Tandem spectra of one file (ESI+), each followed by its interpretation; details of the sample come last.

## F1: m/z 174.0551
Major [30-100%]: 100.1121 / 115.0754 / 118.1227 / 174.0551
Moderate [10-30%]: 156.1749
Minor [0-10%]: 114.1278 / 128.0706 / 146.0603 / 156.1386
The ion is C10H8NO2+. This scan alone may not settle the call. tR 63 s.

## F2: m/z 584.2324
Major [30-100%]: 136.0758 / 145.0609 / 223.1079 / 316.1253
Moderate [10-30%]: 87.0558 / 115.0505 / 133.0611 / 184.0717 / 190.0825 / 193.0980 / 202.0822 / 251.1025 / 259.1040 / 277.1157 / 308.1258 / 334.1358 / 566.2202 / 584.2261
Low-mass fragments fit 145.0609 C5H9N2O3+, 136.0758 C8H10NO+, 115.0505 C4H7N2O2+, 87.0558 C3H7N2O+. No formula scored well. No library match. tR 61 s.

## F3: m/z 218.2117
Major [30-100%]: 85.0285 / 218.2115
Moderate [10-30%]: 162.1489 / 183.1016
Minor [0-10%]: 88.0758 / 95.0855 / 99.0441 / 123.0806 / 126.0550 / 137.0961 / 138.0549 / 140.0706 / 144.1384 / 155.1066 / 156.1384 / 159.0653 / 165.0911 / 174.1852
Best ion formula, uncertain: C12H28NO2+. tR 62 s.

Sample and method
Source given for the study: environmental samples
Instrument: Q Exactive
Study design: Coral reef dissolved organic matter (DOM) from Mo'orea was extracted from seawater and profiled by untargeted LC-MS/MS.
Material: seawater DOM (PPL extract)
Setting: coral reef, Mo'orea
Method: Q Exactive LC-MS/MS, PPL extract
Dataset: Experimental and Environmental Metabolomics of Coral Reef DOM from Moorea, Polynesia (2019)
